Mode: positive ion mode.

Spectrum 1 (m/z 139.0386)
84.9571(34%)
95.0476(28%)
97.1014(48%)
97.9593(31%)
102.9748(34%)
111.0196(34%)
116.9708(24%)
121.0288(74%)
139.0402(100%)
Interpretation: C7H7O3+; most likely C7H6O3 as [M+H]+. No structure assigned. Elutes at 2.3 min.

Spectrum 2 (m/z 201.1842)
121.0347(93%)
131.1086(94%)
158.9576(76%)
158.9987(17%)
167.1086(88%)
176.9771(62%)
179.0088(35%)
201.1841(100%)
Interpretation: Best ion formula, uncertain: C12H25O2+. A better scan would help confirm this. Much of the strong signal is not assigned to this ion. Elutes at 2.3 min.

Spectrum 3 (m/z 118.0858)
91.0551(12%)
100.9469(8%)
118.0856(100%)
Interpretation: Best ion formula, uncertain: C5H12NO2+. A better scan would help confirm this. Elutes at 2.4 min.

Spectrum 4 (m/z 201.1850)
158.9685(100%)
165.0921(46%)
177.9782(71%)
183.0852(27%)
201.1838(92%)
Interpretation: Best ion formula, uncertain: C12H25O2+. A better scan would help confirm this. Elutes at 2.4 min.

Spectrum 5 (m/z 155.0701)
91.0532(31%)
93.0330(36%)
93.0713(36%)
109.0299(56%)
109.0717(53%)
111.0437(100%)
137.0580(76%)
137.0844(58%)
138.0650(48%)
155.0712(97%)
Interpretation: Composition C8H11O3+; not identified further. A better scan would help confirm this. Elutes at 2.5 min.

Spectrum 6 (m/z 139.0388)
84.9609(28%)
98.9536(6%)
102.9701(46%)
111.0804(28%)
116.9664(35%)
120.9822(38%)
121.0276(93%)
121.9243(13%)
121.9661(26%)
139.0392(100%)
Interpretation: Probably not a sample metabolite as such: calcium adduct ion, CaCH11N2O3+. Elutes at 2.6 min.

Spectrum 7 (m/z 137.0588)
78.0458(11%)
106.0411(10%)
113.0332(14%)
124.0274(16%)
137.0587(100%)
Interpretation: Composition C8H9O2+; not identified further. A better scan would help confirm this. Elutes at 2.6 min.

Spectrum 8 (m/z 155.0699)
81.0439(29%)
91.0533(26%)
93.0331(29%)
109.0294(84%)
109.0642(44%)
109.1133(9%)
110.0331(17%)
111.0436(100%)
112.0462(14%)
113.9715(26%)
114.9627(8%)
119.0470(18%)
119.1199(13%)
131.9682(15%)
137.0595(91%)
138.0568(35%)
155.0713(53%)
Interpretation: C8H11O3+; most likely C8H10O3 as [M+H]+. No structure assigned. Elutes at 2.6 min.
Annotated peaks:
- 91.0533: C7H7+ loss of CH2O2 + H2O
- 93.0331: C6H5O+ loss of C2H6O2
- 109.0294: C6H5O2+ loss of C2H6O
- 109.0642: C7H9O+ loss of CH2O2
- 111.0436: C6H7O2+ loss of C2H4O
- 137.0595: C8H9O2+ loss of H2O
- 155.0713: precursor

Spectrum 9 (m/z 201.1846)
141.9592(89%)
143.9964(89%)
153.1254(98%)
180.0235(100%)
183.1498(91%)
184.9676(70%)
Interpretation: Best ion formula, uncertain: C12H25O2+. Much of the strong signal is not assigned to this ion. Elutes at 2.7 min.

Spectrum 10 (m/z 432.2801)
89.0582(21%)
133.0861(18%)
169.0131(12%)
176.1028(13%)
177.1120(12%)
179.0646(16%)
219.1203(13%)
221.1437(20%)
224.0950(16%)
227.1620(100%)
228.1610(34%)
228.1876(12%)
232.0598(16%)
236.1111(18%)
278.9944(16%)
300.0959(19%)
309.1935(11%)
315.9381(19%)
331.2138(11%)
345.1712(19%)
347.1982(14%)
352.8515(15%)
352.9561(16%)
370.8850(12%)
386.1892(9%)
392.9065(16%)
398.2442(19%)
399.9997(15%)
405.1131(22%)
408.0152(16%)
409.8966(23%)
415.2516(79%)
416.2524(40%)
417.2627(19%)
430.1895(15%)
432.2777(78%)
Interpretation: Composition C18H42NO10+; not identified further. Class: Organooxygen compounds. A better scan would help confirm this. Elutes at 2.7 min.
Annotated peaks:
- 89.0582: C4H9O2+
- 133.0861: C6H13O3+
- 169.0131: C7H5O5+
- 177.1120: C8H17O4+
- 227.1620: C13H23O3+
- 228.1610: C12H22NO3+
- 236.1111: C9H18NO6+
- 331.2138: C17H31O6+
- 415.2516: C18H39O10+ loss of NH3
- 416.2524: C17H38NO10+ loss of CH4
- 432.2777: precursor

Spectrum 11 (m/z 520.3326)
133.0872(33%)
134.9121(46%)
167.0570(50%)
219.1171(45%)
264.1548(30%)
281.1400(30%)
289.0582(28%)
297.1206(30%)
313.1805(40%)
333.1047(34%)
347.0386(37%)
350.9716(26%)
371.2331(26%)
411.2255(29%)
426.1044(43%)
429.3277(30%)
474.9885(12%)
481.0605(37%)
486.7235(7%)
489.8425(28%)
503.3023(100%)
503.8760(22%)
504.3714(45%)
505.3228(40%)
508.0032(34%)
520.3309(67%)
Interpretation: Best ion formula, uncertain: C22H50NO12+. A better scan would help confirm this. Elutes at 2.8 min.

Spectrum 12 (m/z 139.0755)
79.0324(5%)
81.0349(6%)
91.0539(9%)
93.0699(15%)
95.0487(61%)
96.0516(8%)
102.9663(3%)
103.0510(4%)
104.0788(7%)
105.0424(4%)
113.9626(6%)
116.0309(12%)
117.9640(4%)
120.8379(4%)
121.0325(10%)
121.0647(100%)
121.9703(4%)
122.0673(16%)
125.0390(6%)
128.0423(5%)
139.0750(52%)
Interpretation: C8H11O2+; most likely C8H10O2 as [M+H]+. No structure assigned. A better scan would help confirm this. Elutes at 2.8 min.
Annotated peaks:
- 91.0539: C7H7+ loss of CH4O2
- 93.0699: C7H9+ loss of CH2O2
- 95.0487: C6H7O+ loss of C2H4O
- 121.0647: C8H9O+ loss of H2O
- 139.0750: precursor
Candidates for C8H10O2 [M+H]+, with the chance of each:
- Anisyl alcohol, COc1ccc(CO)cc1 (0.10)
- none of these (0.90)

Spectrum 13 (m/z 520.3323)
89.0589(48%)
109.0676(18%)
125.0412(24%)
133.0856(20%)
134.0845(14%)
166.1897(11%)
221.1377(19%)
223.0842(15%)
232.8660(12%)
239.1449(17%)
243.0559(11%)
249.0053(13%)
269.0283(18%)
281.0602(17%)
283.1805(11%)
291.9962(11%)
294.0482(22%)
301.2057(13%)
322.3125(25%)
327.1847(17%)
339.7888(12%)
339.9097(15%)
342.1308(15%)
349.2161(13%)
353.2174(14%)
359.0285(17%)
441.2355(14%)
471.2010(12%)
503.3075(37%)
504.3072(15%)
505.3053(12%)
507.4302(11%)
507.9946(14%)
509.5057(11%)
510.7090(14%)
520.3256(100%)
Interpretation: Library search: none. Candidate ion formulas, none certain: C26H50NO7S+ (score 0.12, explains 64%). Precursor loses NH3 to 503.3075. Low-mass fragments fit 89.0589 C4H9O2+. Often a marker: 89.0589 (polyethylene glycol unit); isomers are possible. Elutes at 2.9 min.

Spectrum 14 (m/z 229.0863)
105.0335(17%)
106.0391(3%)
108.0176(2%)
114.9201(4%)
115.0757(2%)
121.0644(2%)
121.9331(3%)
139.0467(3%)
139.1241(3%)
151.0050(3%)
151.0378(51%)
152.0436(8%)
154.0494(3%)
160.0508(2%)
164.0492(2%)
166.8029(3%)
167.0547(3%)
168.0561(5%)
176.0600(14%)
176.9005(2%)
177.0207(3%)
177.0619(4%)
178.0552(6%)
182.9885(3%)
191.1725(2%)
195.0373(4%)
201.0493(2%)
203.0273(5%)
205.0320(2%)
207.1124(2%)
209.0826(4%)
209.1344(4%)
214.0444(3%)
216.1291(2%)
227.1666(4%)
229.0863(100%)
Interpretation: C14H13O3+; most likely C14H12O3 as [M+H]+. No structure assigned. Class: Benzene and substituted derivatives. Elutes at 2.9 min.
Annotated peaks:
- 105.0335: C7H5O+
- 121.0644: C8H9O+
- 151.0378: C8H7O3+ loss of C6H6
- 229.0863: precursor
Candidates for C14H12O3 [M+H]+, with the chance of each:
- oxybenzone, COc1ccc(C(=O)c2ccccc2)c(O)c1 (0.24)
- none of these (0.76)

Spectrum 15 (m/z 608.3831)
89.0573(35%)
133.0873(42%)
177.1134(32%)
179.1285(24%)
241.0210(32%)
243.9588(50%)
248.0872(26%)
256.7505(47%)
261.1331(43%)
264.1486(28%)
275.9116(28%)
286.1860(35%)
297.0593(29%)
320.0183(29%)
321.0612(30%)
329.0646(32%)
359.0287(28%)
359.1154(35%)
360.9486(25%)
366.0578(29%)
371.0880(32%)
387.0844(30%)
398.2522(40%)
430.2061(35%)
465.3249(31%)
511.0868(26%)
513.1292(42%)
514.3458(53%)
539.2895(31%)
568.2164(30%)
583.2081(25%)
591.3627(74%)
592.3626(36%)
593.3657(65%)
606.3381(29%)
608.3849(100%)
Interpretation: Composition C26H58NO14+; not identified further. A better scan would help confirm this. Elutes at 3.0 min.

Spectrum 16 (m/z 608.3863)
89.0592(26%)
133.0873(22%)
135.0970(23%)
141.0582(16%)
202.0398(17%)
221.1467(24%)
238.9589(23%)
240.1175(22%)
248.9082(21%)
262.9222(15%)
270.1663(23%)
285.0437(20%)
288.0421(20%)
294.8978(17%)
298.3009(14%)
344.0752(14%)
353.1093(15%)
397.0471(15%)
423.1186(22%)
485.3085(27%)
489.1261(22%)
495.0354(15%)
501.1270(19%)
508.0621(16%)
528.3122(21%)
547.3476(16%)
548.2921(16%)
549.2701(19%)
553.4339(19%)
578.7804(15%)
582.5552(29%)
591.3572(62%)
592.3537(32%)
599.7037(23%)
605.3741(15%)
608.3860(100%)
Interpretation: Best ion formula, uncertain: C26H58NO14+. A better scan would help confirm this. Much of the strong signal is not assigned to this ion. Elutes at 3.0 min.

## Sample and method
Species named by the depositors: Homo sapiens
Acquired on: maXis
Sample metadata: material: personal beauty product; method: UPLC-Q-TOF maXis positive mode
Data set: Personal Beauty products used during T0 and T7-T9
